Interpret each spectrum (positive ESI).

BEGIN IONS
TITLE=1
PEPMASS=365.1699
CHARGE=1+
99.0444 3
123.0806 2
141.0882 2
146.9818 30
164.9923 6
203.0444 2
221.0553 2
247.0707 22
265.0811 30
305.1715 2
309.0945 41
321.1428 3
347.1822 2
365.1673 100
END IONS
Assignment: By mass alone: 99.0444 C5H7O2+. No confident formula. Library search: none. Elutes at 8.1 min.

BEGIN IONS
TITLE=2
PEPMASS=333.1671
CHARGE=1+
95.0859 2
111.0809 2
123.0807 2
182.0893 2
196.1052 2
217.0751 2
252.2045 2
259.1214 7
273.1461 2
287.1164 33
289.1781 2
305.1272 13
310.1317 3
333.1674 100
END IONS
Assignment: Composition C17H26NaO5+; not identified further. This ion alone may not settle the call. Elutes at 8.6 min.

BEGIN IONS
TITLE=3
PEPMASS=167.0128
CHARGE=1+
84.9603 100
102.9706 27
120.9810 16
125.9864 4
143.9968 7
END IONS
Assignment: Likely inorganic or metal-containing ion. Elutes at 7.8 min.

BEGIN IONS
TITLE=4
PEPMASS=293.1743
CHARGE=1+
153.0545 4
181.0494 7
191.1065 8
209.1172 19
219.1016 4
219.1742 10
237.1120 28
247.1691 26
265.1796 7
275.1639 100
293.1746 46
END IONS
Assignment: Ion C17H25O4+, likely [M+H]+ of C17H24O4; structure open. Elutes at 9.3 min.

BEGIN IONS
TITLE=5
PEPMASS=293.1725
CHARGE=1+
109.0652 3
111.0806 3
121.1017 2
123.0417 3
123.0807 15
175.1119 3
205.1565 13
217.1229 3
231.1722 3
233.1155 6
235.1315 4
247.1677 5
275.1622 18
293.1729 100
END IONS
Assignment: Ion C15H26NaO4+, likely [M+Na]+ of C15H26O4; structure open. A better scan would help confirm this. Elutes at 7.5 min.
Peaks: m/z 293.1729 C15H26NaO4+ precursor; m/z 275.1622 C15H24NaO3+ loss of H2O; m/z 247.1677 C14H24NaO2+ loss of CH2O2; m/z 235.1315 C12H20NaO3+ loss of C3H6O; m/z 233.1155 C12H18NaO3+ loss of C3H8O; m/z 231.1722 C14H24NaO+ loss of CH2O3; m/z 205.1565 C12H22NaO+ loss of C3H4O3; m/z 175.1119 C12H15O+; m/z 123.0417 C5H8NaO2+; m/z 111.0806 C7H11O+; m/z 109.0652 C7H9O+

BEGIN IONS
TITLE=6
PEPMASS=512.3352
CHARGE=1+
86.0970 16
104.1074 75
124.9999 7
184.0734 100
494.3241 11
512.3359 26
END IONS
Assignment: A weak lead: LPC 16:0;O, C24H50NO8P, [M+H]+. Elutes at 8.2 min.
Peaks: m/z 512.3359 C24H51NO8P+ precursor; m/z 494.3241 C24H49NO7P+ loss of H2O; m/z 184.0734 C5H15NO4P+; m/z 124.9999 C2H6O4P+; m/z 104.1074 C5H14NO+; m/z 86.0970 C5H12N+

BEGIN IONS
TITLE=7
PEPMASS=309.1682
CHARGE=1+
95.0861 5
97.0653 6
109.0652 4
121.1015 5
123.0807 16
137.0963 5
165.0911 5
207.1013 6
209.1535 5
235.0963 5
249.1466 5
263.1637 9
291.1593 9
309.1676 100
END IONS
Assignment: Tentative composition C15H26NaO5+. Elutes at 8.1 min.
Peaks: m/z 309.1676 C15H26NaO5+ precursor; m/z 249.1466 C13H22NaO3+ loss of C2H4O2; m/z 209.1535 C13H21O2+; m/z 207.1013 C12H15O3+; m/z 165.0911 C10H13O2+; m/z 109.0652 C7H9O+; m/z 97.0653 C6H9O+; m/z 95.0861 C7H11+

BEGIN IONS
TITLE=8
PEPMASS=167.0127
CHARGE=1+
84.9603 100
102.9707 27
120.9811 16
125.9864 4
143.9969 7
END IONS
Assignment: Likely inorganic or metal-containing ion. Elutes at 8.9 min.

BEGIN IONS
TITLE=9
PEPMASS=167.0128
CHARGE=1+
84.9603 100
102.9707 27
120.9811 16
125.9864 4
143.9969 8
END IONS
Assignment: Likely inorganic or metal-containing ion. Elutes at 8.3 min.

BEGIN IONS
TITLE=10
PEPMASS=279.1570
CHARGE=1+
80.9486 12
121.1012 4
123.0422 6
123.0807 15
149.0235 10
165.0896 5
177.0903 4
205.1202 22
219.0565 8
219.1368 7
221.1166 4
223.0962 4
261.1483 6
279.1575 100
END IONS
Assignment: Tentative composition C14H24NaO4+. This ion alone may not settle the call. Elutes at 7.8 min.
Peaks: m/z 279.1575 C14H24NaO4+ precursor; m/z 219.1368 C12H20NaO2+ loss of C2H4O2; m/z 205.1202 C11H18NaO2+ loss of C3H6O2; m/z 165.0896 C8H14NaO2+; m/z 123.0422 C5H8NaO2+

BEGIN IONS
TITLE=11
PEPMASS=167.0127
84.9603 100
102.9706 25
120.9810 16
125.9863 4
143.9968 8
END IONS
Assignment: Likely inorganic or metal-containing ion. Elutes at 9.5 min.

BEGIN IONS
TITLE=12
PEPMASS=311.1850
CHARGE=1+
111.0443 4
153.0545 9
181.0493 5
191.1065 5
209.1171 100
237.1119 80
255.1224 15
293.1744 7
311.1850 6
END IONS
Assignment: Tentative composition C17H27O5+. Elutes at 9.3 min.
Peaks: m/z 311.1850 C17H27O5+ precursor; m/z 209.1171 C12H17O3+; m/z 191.1065 C12H15O2+; m/z 181.0493 C9H9O4+; m/z 153.0545 C8H9O3+; m/z 111.0443 C6H7O2+

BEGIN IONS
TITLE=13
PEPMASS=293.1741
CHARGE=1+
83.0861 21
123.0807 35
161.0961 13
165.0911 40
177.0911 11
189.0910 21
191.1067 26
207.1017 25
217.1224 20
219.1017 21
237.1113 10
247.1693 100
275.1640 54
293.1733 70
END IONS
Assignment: Losses from the precursor: H2O to 275.1640, CH2O2 to 247.1693, C4H8 to 237.1113. By mass alone: 83.0861 C6H11+. No confident formula. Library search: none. Elutes at 8.4 min.

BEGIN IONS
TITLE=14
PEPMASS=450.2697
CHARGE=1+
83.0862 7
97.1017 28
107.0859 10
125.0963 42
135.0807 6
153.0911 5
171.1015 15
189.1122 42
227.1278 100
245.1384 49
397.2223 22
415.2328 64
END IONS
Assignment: Tentative composition C21H40NO9+. Elutes at 7.9 min.
Peaks: m/z 415.2328 C21H35O8+ loss of H2O + NH3; m/z 397.2223 C21H33O7+ loss of 2 H2O + NH3; m/z 245.1384 C12H21O5+; m/z 227.1278 C12H19O4+; m/z 189.1122 C9H17O4+; m/z 171.1015 C9H15O3+; m/z 153.0911 C9H13O2+; m/z 135.0807 C9H11O+; m/z 125.0963 C8H13O+; m/z 107.0859 C8H11+; m/z 97.1017 C7H13+; m/z 83.0862 C6H11+

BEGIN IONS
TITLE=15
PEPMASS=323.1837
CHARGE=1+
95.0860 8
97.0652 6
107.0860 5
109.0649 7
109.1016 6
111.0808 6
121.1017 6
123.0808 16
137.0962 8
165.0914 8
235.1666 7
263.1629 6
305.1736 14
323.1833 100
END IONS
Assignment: Losses from the precursor: H2O to 305.1736, C2H4O2 to 263.1629. By mass alone: 111.0808 C7H11O+, 109.1016 C8H13+, 109.0649 C7H9O+, 107.0860 C8H11+, 97.0652 C6H9O+, 95.0860 C7H11+. No confident formula. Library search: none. Elutes at 8.0 min.

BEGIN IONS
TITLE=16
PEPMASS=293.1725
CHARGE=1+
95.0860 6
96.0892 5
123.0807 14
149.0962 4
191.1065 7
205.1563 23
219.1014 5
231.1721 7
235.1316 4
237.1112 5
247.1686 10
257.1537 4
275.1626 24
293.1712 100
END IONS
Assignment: Losses from the precursor: H2O to 275.1626, CH2O2 to 247.1686, C4H8 to 237.1112. By mass alone: 95.0860 C7H11+. Tentative formulas, best first: C15H26NaO4+ 0.13. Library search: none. Elutes at 7.9 min.

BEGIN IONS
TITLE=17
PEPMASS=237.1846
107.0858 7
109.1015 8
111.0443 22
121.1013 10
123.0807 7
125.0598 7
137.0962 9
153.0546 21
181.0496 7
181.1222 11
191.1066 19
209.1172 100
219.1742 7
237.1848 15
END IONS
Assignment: Ion C15H25O2+, likely [M+H]+ of C15H24O2; structure open. Much of the strong signal is not assigned to this ion. Elutes at 9.2 min.

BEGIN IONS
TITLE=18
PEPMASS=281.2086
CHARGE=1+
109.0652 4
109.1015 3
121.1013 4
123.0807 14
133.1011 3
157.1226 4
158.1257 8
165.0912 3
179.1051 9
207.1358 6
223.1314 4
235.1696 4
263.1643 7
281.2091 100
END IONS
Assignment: By mass alone: 157.1226 C9H17O2+. No confident formula. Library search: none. Elutes at 7.9 min.

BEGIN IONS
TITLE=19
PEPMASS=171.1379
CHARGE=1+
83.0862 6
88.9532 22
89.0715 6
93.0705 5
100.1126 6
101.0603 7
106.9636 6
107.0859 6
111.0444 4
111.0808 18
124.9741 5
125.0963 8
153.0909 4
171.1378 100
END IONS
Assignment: Ion C10H19O2+, likely [M+H]+ of C10H18O2; structure open. Elutes at 8.5 min.
Peaks: m/z 171.1378 C10H19O2+ precursor; m/z 125.0963 C8H13O+ loss of C2H6O; m/z 111.0808 C7H11O+ loss of C3H8O; m/z 107.0859 C8H11+ loss of C2H8O2; m/z 101.0603 C5H9O2+ loss of C5H10; m/z 93.0705 C7H9+ loss of C3H10O2; m/z 83.0862 C6H11+ loss of C4H8O2

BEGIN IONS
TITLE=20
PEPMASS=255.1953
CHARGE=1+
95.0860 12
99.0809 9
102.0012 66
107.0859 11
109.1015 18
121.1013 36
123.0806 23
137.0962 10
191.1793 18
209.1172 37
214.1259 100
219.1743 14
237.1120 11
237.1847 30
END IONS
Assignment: Composition C15H27O3+; not identified further. Much of the strong signal is not assigned to this ion. Elutes at 9.4 min.

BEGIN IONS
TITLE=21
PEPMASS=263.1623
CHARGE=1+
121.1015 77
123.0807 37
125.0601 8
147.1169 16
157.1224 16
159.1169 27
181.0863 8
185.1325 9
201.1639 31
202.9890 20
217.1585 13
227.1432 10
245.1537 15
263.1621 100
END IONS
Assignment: Losses from the precursor: H2O to 245.1537, 2 H2O to 227.1432, CH2O2 to 217.1585. By mass alone: 159.1169 C12H15+, 157.1224 C9H17O2+, 147.1169 C11H15+, 125.0601 C7H9O2+. No confident formula. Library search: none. Elutes at 7.9 min.

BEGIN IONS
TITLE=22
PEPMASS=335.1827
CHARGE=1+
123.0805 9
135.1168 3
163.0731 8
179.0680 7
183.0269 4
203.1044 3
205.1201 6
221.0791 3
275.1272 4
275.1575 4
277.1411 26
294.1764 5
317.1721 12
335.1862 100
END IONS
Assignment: Losses from the precursor: H2O to 317.1721. By mass alone: 135.1168 C10H15+. No confident formula. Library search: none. Elutes at 7.6 min.

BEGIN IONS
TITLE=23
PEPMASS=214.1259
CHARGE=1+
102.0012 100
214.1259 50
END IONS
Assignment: [M+H]+ of C11H19NOS, probably Octhilinone, CCCCCCCCn1sccc1=O. A better scan would help confirm this. Elutes at 9.5 min.
Structure candidates for C11H19NOS [M+H]+, most likely first: Octhilinone, CCCCCCCCn1sccc1=O, p=0.80; 2-octoxy-1,3-thiazole, CCCCCCCCOc1nccs1, p=0.05; none of these, p=0.15
Peaks: m/z 214.1259 C11H20NOS+ precursor; m/z 102.0012 C3H4NOS+

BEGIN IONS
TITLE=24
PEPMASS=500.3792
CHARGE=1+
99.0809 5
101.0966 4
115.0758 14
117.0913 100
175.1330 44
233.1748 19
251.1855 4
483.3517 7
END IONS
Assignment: [M+NH4]+ of C24H50O9, probably PPG (8), CC(O)COC(C)COC(C)COC(C)COC(C)COC(C)COC(C)COC(C)CO. Elutes at 7.7 min.
Structure candidates for C24H50O9 [M+NH4]+, most likely first: PPG (8), CC(O)COC(C)COC(C)COC(C)COC(C)COC(C)COC(C)COC(C)CO, p=0.77; OCCCOCCCOCCCOCCCOCCCOCCCOCCCOCCCO, p=0.05; CC(O)COC(C)COC(C)COC(C)COCC(C)OCC(C)OCC(C)OCC(C)O, p=0.04; none of these, p=0.14
Peaks: m/z 251.1855 C12H27O5+; m/z 233.1748 C12H25O4+; m/z 175.1330 C9H19O3+; m/z 117.0913 C6H13O2+; m/z 115.0758 C6H11O2+; m/z 101.0966 C6H13O+; m/z 99.0809 C6H11O+

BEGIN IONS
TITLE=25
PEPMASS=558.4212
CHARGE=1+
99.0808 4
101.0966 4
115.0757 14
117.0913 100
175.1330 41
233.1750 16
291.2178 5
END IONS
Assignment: [M+NH4]+ of C27H56O10; best candidate, uncertain: PPG (9), CC(O)COC(C)COC(C)COC(C)COC(C)COC(C)COC(C)COC(C)COC(C)CO. Elutes at 8.4 min.
Structure candidates for C27H56O10 [M+NH4]+, most likely first: PPG (9), CC(O)COC(C)COC(C)COC(C)COC(C)COC(C)COC(C)COC(C)COC(C)CO, p=0.67; none of these, p=0.33
Peaks: m/z 291.2178 C15H31O5+; m/z 233.1750 C12H25O4+; m/z 175.1330 C9H19O3+; m/z 117.0913 C6H13O2+; m/z 115.0757 C6H11O2+; m/z 101.0966 C6H13O+; m/z 99.0808 C6H11O+

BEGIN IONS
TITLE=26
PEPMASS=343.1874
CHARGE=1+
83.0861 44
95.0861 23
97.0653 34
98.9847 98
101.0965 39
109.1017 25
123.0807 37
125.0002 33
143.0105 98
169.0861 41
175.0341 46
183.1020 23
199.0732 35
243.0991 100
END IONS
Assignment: Tentatively bis(2-butoxyethyl) 2-hydroxyethyl phosphate, CCCCOCCOP(=O)(OCCO)OCCOCCCC or a related isomer (C14H31O7P, [M+H]+). Elutes at 8.2 min.
Structure candidates for C14H31O7P [M+H]+, most likely first: bis(2-butoxyethyl) 2-hydroxyethyl phosphate, CCCCOCCOP(=O)(OCCO)OCCOCCCC, p=0.10; none of these, p=0.90
Peaks: m/z 243.0991 C8H20O6P+; m/z 199.0732 C6H16O5P+; m/z 183.1020 C10H15O3+; m/z 169.0861 C9H13O3+; m/z 143.0105 C2H8O5P+; m/z 125.0002 C2H6O4P+; m/z 109.1017 C8H13+; m/z 101.0965 C6H13O+; m/z 98.9847 H4O4P+; m/z 97.0653 C6H9O+; m/z 95.0861 C7H11+; m/z 83.0861 C6H11+

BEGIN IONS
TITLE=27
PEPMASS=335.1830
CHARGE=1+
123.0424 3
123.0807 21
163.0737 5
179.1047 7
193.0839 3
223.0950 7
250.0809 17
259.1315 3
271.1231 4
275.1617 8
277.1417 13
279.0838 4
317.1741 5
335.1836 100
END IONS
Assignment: Tentative composition C17H28NaO5+. Elutes at 8.2 min.
Peaks: m/z 335.1836 C17H28NaO5+ precursor; m/z 317.1741 C17H26NaO4+ loss of H2O; m/z 277.1417 C14H22NaO4+ loss of C3H6O; m/z 275.1617 C15H24NaO3+ loss of C2H4O2; m/z 259.1315 C14H20NaO3+ loss of C3H8O2; m/z 223.0950 C10H16NaO4+; m/z 193.0839 C9H14NaO3+; m/z 179.1047 C9H16NaO2+; m/z 163.0737 C8H12NaO2+; m/z 123.0424 C5H8NaO2+

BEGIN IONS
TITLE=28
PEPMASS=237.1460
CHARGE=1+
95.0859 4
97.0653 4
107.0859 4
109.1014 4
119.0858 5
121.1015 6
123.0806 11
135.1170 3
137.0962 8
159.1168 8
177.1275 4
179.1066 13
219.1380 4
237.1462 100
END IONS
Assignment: Tentative composition C12H22NaO3+. Elutes at 7.8 min.
Peaks: m/z 237.1462 C12H22NaO3+ precursor; m/z 177.1275 C12H17O+ loss of H5NaO2; m/z 159.1168 C12H15+ loss of H7NaO3; m/z 135.1170 C10H15+; m/z 119.0858 C9H11+; m/z 109.1014 C8H13+; m/z 107.0859 C8H11+; m/z 97.0653 C6H9O+; m/z 95.0859 C7H11+

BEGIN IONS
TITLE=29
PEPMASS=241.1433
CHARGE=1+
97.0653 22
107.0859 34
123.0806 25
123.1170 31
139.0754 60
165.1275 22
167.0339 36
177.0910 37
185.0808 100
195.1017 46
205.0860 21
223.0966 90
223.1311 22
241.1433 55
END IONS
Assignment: Ion C13H21O4+, likely [M+H]+ of C13H20O4; structure open. Elutes at 8.6 min.
Peaks: m/z 241.1433 C13H21O4+ precursor; m/z 195.1017 C11H15O3+ loss of C2H6O; m/z 185.0808 C9H13O4+ loss of C4H8; m/z 177.0910 C11H13O2+ loss of C2H8O2; m/z 165.1275 C11H17O+ loss of C2H4O3; m/z 139.0754 C8H11O2+; m/z 123.1170 C9H15+; m/z 107.0859 C8H11+; m/z 97.0653 C6H9O+

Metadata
Mass spectrometer: Q Exactive
Run type: blank
Method: positive mode
Study: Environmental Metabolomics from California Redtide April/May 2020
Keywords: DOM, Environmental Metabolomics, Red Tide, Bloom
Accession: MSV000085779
